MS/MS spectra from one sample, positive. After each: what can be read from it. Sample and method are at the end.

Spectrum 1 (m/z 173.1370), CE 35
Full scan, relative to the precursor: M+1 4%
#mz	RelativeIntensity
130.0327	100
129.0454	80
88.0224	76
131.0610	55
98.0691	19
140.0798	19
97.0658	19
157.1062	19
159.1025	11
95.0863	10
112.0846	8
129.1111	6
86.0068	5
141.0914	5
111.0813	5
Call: Tentative composition C9H18NO2+. What was isolated is the M+1 isotope of that ion. RT = 158 s

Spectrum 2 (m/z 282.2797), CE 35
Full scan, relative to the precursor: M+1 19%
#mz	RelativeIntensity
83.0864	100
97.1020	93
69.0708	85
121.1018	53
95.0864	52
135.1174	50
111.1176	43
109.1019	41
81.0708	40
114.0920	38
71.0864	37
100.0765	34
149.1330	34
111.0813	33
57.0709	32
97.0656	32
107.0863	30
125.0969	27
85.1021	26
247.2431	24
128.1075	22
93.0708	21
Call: C18H36NO+; most likely C18H35NO as [M+H]+. No structure assigned. RT = 207 s.
Peaks:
247.2431 C18H31+ (loss of H2O + NH3)
149.1330 C11H17+
135.1174 C10H15+
128.1075 C7H14NO+
125.0969 C8H13O+
121.1018 C9H13+
114.0920 C6H12NO+
111.1176 C8H15+
111.0813 C7H11O+
109.1019 C8H13+
107.0863 C8H11+
100.0765 C5H10NO+
97.1020 C7H13+
97.0656 C6H9O+
95.0864 C7H11+
93.0708 C7H9+
85.1021 C6H13+
83.0864 C6H11+
81.0708 C6H9+
71.0864 C5H11+
69.0708 C5H9+
57.0709 C4H9+

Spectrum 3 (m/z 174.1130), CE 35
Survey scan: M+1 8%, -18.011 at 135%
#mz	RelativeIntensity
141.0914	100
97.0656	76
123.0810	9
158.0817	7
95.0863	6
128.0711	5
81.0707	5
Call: Composition C8H16NO3+; not identified further. RT = 183 s

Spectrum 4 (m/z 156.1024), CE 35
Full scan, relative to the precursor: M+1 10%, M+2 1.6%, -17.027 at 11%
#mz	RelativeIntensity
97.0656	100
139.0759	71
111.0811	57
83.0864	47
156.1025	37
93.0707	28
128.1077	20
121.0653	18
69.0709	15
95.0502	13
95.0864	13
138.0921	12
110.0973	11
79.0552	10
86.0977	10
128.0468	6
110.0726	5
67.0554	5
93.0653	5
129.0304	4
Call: [M+H]+ of C8H13NO2; a weak lead is Bemegride, CCC1(C)CC(=O)NC(=O)C1 or something close to it. RT = 233 s.
Possible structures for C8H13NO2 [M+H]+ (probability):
Bemegride, CCC1(C)CC(=O)NC(=O)C1 (0.29)
4-propan-2-ylpiperidine-2,6-dione, CC(C)C1CC(=O)NC(=O)C1 (0.07)
3-ethyl-4-methylpiperidine-2,6-dione, CCC1C(=O)NC(=O)CC1C (0.04)
4,4-dimethylazepane-2,7-dione, CC1(C)CCC(=O)NC(=O)C1 (0.03)
other (0.57)
Peaks:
156.1025 precursor
139.0759 C8H11O2+ (loss of NH3)
138.0921 C8H12NO+ (loss of H2O)
128.1077 C7H14NO+ (loss of CO)
121.0653 C8H9O+ (loss of H2O + NH3)
111.0811 C7H11O+ (loss of CH3NO)
110.0973 C7H12N+ (loss of CH2O2)
97.0656 C6H9O+ (loss of C2H5NO)
95.0864 C7H11+ (loss of CH3NO2)
95.0502 C6H7O+ (loss of C2H7NO)
93.0707 C7H9+ (loss of CH5NO2)
86.0977 C5H12N+ (loss of C3H2O2)
83.0864 C6H11+ (loss of C2H3NO2)
79.0552 C6H7+ (loss of C2H7NO2)
69.0709 C5H9+ (loss of C3H5NO2)
67.0554 C5H7+ (loss of C3H7NO2)

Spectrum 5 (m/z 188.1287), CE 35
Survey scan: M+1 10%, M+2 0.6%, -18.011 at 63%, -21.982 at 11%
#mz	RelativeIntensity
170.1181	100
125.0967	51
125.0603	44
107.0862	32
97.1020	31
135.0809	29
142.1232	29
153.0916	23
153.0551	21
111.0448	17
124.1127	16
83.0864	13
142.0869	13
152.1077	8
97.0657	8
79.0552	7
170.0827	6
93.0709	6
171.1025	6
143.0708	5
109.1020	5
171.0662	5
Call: Tentatively 9-amino-9-oxononanoic acid, NC(=O)CCCCCCCC(=O)O (C9H17NO3, [M+H]+). RT = 245 s.
Possible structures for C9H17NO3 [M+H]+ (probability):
9-amino-9-oxononanoic acid, NC(=O)CCCCCCCC(=O)O (0.51)
8-amino-7-oxononanoic acid, CC(N)C(=O)CCCCCC(=O)O (0.07)
8-amino-2-methyl-8-oxooctanoic acid, CC(CCCCCC(N)=O)C(=O)O (0.05)
other (0.37)
Peaks:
171.1025 C9H15O3+ (loss of NH3)
170.1181 C9H16NO2+ (loss of H2O)
153.0916 C9H13O2+ (loss of H2O + NH3)
152.1077 C9H14NO+ (loss of 2 H2O)
143.0708 C7H11O3+ (loss of C2H7N)
142.1232 C8H16NO+ (loss of CH2O2)
142.0869 C7H12NO2+ (loss of C2H6O)
135.0809 C9H11O+ (loss of 2 H2O + NH3)
125.0967 C8H13O+ (loss of CH5NO2)
125.0603 C7H9O2+ (loss of C2H9NO)
124.1127 C8H14N+ (loss of CH2O2 + H2O)
111.0448 C6H7O2+ (loss of C3H11NO)
109.1020 C8H13+ (loss of CH5NO3)
107.0862 C8H11+ (loss of CH7NO3)
97.1020 C7H13+ (loss of C2H5NO3)
97.0657 C6H9O+ (loss of C3H9NO2)
93.0709 C7H9+ (loss of C2H9NO3)
83.0864 C6H11+
79.0552 C6H7+

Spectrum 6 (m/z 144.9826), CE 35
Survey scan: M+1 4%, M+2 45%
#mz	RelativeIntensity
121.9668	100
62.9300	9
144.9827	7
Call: Reads as inorganic or metal-containing ion. RT = 306 s

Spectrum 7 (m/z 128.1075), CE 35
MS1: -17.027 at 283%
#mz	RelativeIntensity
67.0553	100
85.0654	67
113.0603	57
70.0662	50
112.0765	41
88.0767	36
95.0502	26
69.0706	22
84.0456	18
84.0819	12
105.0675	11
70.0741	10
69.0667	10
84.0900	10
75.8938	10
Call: Tentative composition C7H14NO+. RT = 129 s.
Peaks:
112.0765 C6H10NO+ (loss of CH4)
88.0767 C4H10NO+ (loss of C3H4)
85.0654 C5H9O+ (loss of C2H5N)
84.0819 C5H10N+ (loss of C2H4O)
84.0456 C4H6NO+ (loss of C3H8)
70.0662 C4H8N+ (loss of C3H6O)
69.0706 C5H9+ (loss of C2H5NO)
67.0553 C5H7+ (loss of C2H7NO)

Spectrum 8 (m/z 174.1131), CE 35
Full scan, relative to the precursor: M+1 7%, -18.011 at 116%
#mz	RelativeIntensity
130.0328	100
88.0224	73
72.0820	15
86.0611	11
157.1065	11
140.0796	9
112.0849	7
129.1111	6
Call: Tentative composition C8H16NO3+. This ion alone may not settle the call. Some main peaks are unassigned, so the spectrum may be mixed. RT = 236 s

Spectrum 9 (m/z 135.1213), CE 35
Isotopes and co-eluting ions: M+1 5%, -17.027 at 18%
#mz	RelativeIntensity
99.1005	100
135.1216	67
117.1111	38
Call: Composition C6H16NO2+; not identified further. What was isolated is the M+1 isotope of that ion. RT = 302 s

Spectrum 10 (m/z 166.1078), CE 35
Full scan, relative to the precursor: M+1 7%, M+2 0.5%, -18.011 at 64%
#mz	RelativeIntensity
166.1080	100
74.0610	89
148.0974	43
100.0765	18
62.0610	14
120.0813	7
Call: Tentatively 2-(2-hydroxyethylamino)-2-(hydroxymethyl)propane-1,3-diol, OCCNC(CO)(CO)CO (C6H15NO4, [M+H]+). RT = 331 s.
Possible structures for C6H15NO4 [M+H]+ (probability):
2-(2-hydroxyethylamino)-2-(hydroxymethyl)propane-1,3-diol, OCCNC(CO)(CO)CO (0.58)
other (0.42)
Peaks:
166.1080 precursor
148.0974 C6H14NO3+ (loss of H2O)
100.0765 C5H10NO+ (loss of CH6O3)
74.0610 C3H8NO+ (loss of C3H8O3)
62.0610 C2H8NO+

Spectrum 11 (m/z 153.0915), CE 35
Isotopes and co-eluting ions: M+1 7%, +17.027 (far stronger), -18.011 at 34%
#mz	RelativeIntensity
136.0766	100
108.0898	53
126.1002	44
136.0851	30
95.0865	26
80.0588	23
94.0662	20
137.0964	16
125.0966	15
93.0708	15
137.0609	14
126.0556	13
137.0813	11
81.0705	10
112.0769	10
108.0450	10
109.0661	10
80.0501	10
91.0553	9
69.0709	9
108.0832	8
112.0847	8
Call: Tentative composition C9H13O2+. Some main peaks are unassigned, so the spectrum may be mixed. RT = 161 s

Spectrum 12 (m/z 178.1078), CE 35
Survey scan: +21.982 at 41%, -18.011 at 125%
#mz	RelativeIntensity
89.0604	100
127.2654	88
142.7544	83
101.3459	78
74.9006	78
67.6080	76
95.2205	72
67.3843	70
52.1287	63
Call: Composition C7H16NO4+; not identified further. This ion alone may not settle the call. Some main peaks are unassigned, so the spectrum may be mixed. RT = 337 s

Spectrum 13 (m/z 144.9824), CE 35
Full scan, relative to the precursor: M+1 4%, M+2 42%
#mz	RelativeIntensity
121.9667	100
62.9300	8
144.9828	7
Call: Reads as inorganic or metal-containing ion. RT = 359 s

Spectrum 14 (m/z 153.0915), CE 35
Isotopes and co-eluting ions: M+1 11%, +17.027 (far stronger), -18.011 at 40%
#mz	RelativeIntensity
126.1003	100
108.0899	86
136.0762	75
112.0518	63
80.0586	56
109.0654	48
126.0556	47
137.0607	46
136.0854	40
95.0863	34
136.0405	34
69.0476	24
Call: Tentative composition C9H13O2+. Some main peaks are unassigned, so the spectrum may be mixed. RT = 182 s

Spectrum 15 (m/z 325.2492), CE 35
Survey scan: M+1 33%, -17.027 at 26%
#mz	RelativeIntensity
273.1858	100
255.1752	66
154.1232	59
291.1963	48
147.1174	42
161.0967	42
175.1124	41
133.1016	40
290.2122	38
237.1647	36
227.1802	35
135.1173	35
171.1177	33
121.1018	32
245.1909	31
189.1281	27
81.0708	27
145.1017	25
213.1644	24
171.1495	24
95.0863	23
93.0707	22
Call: Tentative composition C18H33N2O3+. The call may need more than this one scan. RT = 104 s.
Peaks:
290.2122 C18H28NO2+ (loss of H2O + NH3)
245.1909 C17H25O+ (loss of CH8N2O2)
227.1802 C17H23+ (loss of CH10N2O3)
213.1644 C16H21+
175.1124 C12H15O+
171.1495 C9H19N2O+
171.1177 C13H15+
161.0967 C11H13O+
154.1232 C9H16NO+
147.1174 C11H15+
145.1017 C11H13+
135.1173 C10H15+
133.1016 C10H13+
121.1018 C9H13+
95.0863 C7H11+
93.0707 C7H9+
81.0708 C6H9+

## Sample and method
Sample origin: Mus musculus
Instrument: Thermo Q Exactive Orbitrap
Study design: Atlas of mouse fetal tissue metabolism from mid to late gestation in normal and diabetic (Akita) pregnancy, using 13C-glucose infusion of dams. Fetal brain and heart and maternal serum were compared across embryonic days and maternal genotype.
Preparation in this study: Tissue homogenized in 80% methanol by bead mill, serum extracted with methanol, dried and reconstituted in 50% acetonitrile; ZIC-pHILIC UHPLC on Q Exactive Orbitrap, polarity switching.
Run details: time: embryonic day 10; treatment: 13C-glucose infusion of dam for 3 hours; genotype: Akita diabetic dam; health: diabetic pregnancy (hyperglycemic); material: fetal heart
Dataset: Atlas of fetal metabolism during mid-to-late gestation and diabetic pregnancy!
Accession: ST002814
